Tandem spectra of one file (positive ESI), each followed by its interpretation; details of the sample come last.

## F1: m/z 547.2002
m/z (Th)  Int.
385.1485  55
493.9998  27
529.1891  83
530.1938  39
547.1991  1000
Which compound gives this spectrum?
Precursor loses H2O to 529.1891, C6H10O5 to 385.1485. Ion C22H36NaO14+, likely [M+Na]+ of C22H36O14; structure open. Confidence 0.74. It comes off at 3.5 min.

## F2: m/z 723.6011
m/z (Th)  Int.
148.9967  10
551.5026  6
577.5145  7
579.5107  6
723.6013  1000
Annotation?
Best ion formula, uncertain: C44H80N2NaO4+. This ion alone may not settle the call. Confidence 0.73. It comes off at 9.6 min.

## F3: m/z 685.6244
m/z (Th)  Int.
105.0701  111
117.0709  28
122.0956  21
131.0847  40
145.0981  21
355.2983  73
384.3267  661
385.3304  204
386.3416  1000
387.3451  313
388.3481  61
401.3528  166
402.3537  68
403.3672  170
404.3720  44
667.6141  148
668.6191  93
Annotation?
Precursor loses H2O to 667.6141. Best ion formula, uncertain: C44H81N2O3+. Confidence 0.59. It comes off at 11.1 min.
Chance of each structure for C44H80N2O3 [M+H]+: CCCCCCCCCCCCCCCCCC(=O)NCc1cccc(CNC(=O)CCCCCCCCCCC(O)CCCCCC)c1 0.26; other 0.74

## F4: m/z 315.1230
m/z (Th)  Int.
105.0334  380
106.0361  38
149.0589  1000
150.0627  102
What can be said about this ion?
Likely Diethylene glycol dibenzoate, O=C(OCCOCCOC(=O)c1ccccc1)c1ccccc1 or a close isomer (C18H18O5, [M+H]+). Confidence 0.89. It comes off at 6.5 min.
Chance of each structure for C18H18O5 [M+H]+: Diethylene glycol dibenzoate, O=C(OCCOCCOC(=O)c1ccccc1)c1ccccc1 0.42; other 0.58

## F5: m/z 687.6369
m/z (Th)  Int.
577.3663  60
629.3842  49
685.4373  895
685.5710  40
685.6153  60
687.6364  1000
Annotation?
The ion is C42H84N2NaO3+. This ion alone may not settle the call. It comes off at 11.4 min.

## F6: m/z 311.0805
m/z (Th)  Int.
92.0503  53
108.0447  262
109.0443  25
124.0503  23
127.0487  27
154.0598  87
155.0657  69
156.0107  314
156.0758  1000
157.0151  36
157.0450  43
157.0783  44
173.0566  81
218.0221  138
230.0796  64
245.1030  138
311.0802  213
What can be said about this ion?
Likely Sulfadimethoxine, COc1cc(NS(=O)(=O)c2ccc(N)cc2)nc(OC)n1 (C12H14N4O4S, [M+H]+). Confidence 0.79. It comes off at 4.4 min.
Chance of each structure for C12H14N4O4S [M+H]+: Sulfadimethoxine, COc1cc(NS(=O)(=O)c2ccc(N)cc2)nc(OC)n1 0.79; sulphamoprine, COc1cc(OC)nc(NS(=O)(=O)c2ccc(N)cc2)n1 0.09; Sulfadoxine, COc1ncnc(NS(=O)(=O)c2ccc(N)cc2)c1OC 0.05; other 0.07

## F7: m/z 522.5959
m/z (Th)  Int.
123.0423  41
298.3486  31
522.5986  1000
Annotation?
Best ion formula, uncertain: C36H76N+. This scan alone may not settle the call. It comes off at 11.5 min.

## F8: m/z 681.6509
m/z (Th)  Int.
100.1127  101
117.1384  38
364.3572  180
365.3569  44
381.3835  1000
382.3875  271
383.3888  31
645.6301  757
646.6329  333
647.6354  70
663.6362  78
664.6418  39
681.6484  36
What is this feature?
Precursor loses 2 H2O to 645.6301. [M+H]+ of C42H84N2O4; a weak lead is CCCCCCC(O)CCCCCCCCCCC(=O)NCCCCCCNC(=O)CCCCCCCCCCC(O)CCCCCC or something close to it. Class: Fatty Acyls. Confidence 0.51. It comes off at 9.6 min.
Chance of each structure for C42H84N2O4 [M+H]+: CCCCCCC(O)CCCCCCCCCCC(=O)NCCCCCCNC(=O)CCCCCCCCCCC(O)CCCCCC 0.51; CCCCCCCCC(O)CCCCCCCCC(=O)NCCCCCCNC(=O)CCCCCCCCC(O)CCCCCCCC 0.04; other 0.45

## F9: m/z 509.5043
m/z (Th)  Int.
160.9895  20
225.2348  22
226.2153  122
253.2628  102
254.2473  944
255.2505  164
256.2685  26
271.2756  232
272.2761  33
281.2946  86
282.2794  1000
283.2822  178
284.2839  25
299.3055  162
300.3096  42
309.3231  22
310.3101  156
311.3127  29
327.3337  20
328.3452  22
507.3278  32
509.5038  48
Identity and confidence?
[M+H]+ of C32H64N2O2; a weak lead is N-[2-(tetradecanoylamino)ethyl]hexadecanamide, CCCCCCCCCCCCCCCC(=O)NCCNC(=O)CCCCCCCCCCCCC or something close to it. Confidence 0.50. It comes off at 11.2 min.
Chance of each structure for C32H64N2O2 [M+H]+: N-[2-(tetradecanoylamino)ethyl]hexadecanamide, CCCCCCCCCCCCCCCC(=O)NCCNC(=O)CCCCCCCCCCCCC 0.50; other 0.50

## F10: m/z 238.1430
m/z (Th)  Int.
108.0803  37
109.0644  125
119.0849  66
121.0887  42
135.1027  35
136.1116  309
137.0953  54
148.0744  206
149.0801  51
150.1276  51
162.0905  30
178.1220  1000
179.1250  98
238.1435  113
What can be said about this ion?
Precursor loses C2H4O2 to 178.1220. Ion C13H20NO3+, likely [M+H]+ of C13H19NO3; structure open. Confidence 0.85. It comes off at 5.4 min.

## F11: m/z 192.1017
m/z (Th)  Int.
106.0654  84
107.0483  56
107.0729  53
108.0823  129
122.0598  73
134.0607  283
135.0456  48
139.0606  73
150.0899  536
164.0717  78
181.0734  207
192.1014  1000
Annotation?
Precursor loses C2H2O to 150.0899. Best ion formula, uncertain: C11H14NO2+. This spectrum alone may not be enough to confirm it. It comes off at 2.7 min.

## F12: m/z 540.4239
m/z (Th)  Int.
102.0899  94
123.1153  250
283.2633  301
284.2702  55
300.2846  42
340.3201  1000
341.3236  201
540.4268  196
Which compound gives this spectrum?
Ion C31H58NO6+, likely [M+H]+ of C31H57NO6; structure open. Confidence 0.81. It comes off at 7.9 min.
Chance of each structure for C31H57NO6 [M+H]+: CCCCCCCCCCCCCCCC(=O)OCCN1C(C)(C)CC(OC(=O)CCC(=O)O)CC1(C)C (in silico) 0.23; other 0.77

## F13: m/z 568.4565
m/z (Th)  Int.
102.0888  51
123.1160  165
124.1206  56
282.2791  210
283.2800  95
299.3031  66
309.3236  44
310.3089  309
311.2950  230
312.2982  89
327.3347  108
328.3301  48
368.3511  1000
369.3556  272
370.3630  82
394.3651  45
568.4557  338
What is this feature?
Ion C33H62NO6+, likely [M+H]+ of C33H61NO6; structure open. Confidence 0.81. It comes off at 8.5 min.
Chance of each structure for C33H61NO6 [M+H]+: CCCCCCCCCCCCCCCCCC(=O)OCCN1C(C)(C)CC(OC(=O)CCC(=O)O)CC1(C)C (in silico) 0.21; other 0.79

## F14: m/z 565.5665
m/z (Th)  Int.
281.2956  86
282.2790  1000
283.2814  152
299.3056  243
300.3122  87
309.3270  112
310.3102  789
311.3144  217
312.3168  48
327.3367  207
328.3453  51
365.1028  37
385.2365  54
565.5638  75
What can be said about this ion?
[M+H]+ of C36H72N2O2; a weak lead is N-[2-(hexadecanoylamino)ethyl]octadecanamide, CCCCCCCCCCCCCCCCCC(=O)NCCNC(=O)CCCCCCCCCCCCCCC or something close to it. Confidence 0.52. It comes off at 9.3 min.
Chance of each structure for C36H72N2O2 [M+H]+: N-[2-(hexadecanoylamino)ethyl]octadecanamide, CCCCCCCCCCCCCCCCCC(=O)NCCNC(=O)CCCCCCCCCCCCCCC 0.43; other 0.57

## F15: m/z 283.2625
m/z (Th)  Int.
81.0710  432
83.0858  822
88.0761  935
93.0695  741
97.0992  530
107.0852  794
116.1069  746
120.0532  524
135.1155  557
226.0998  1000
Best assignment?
The ion is C18H35O2+. Some main peaks are unassigned, so the spectrum may be mixed. It comes off at 9.0 min.

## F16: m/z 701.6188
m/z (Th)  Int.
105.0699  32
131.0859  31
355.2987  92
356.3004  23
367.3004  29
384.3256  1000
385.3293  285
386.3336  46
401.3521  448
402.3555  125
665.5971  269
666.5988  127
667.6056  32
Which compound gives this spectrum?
Precursor loses 2 H2O to 665.5971. Best ion formula, uncertain: C44H81N2O4+. Confidence 0.67. It comes off at 9.6 min.
Chance of each structure for C44H80N2O4 [M+H]+: CCCCCCC(O)CCCCCCCCCCC(=O)NCc1cccc(CNC(=O)CCCCCCCCCCC(O)CCCCCC)c1 0.28; CCCCCCC(O)CCCCCCCCCCC(=O)NCc1ccc(CNC(=O)CCCCCCCCCCC(O)CCCCCC)cc1 0.17; CCCCCCCC(O)CCCCCCCCCC(=O)NCc1cccc(CNC(=O)CCCCCCCCCC(O)CCCCCCC)c1 0.03; other 0.52

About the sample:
Source given for the study: food metagenome
Instrument: maXis
Preparation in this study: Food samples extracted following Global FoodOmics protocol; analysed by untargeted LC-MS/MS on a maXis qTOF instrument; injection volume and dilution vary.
Method: dilution 1x
Material: macadamia honey; grade A; product of USA; trader joe's
Study: GFOP - subsets - Qemistree
MassIVE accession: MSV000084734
